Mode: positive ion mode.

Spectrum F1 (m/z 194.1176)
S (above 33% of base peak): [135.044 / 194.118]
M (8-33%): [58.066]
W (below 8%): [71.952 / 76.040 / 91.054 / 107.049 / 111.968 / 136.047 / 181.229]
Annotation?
[M]+ of C11H16NO2; a weak lead is (4-carboxyphenyl)methyl-trimethylazanium, C[N+](C)(C)Cc1ccc(C(=O)O)cc1 or something close to it. (p = 0.52). Retention time: 2.1 min.
Assigned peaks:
- 58.066 C3H8N+
- 107.049 C7H7O+ (loss of C4H9NO)
- 135.044 C8H7O2+ (loss of C3H9N)
- 194.118 precursor
Possible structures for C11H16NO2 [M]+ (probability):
- 0.48 (4-carboxyphenyl)methyl-trimethylazanium, C[N+](C)(C)Cc1ccc(C(=O)O)cc1
- 0.06 (3-carboxyphenyl)methyl-trimethylazanium, C[N+](C)(C)Cc1cccc(C(=O)O)c1
- 0.46 not listed

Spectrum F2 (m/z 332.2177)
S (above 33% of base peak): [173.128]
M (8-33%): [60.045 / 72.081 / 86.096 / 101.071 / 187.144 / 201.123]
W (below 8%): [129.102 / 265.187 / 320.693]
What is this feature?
Likely formula C15H29N3O5 ([M+H]+, ion C15H30N3O5+). (p = 0.95). Retention time: 2.1 min.
Assigned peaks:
- 60.045 C2H6NO+
- 72.081 C4H10N+
- 86.096 C5H12N+
- 101.071 C4H9N2O+
- 129.102 C6H13N2O+
- 173.128 C8H17N2O2+
- 187.144 C9H19N2O2+
- 201.123 C9H17N2O3+
Possible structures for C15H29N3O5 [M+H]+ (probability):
- 0.21 Thr-Val-Leu, CC(C)CC(NC(=O)C(NC(=O)C(N)C(C)O)C(C)C)C(=O)O
- 0.09 Thr-Val-Ile, CCC(C)C(NC(=O)C(NC(=O)C(N)C(C)O)C(C)C)C(=O)O
- 0.70 not listed

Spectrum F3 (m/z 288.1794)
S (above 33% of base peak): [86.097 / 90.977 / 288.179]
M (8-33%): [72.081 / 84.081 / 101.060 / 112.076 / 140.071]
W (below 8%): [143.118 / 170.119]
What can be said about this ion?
Likely formula C14H25NO5 ([M+H]+, ion C14H26NO5+). A better scan would help confirm this. (p = 0.79). Retention time: 2.1 min.
Assigned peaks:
- 72.081 C4H10N+
- 84.081 C5H10N+
- 86.097 C5H12N+
- 101.060 C5H9O2+
- 112.076 C6H10NO+
- 140.071 C7H10NO2+
- 170.119 C9H16NO2+
- 288.179 precursor

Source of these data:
Organism: Rattus norvegicus
MS platform: Q Exactive
Preparation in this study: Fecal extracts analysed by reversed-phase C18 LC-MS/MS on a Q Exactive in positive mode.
Run details: material: feces; treatment: control diet
Data set: ONR Primary - Rat - fecal
Tags: ONR, Stool, metabolomics, sleep, GNPS
Accession: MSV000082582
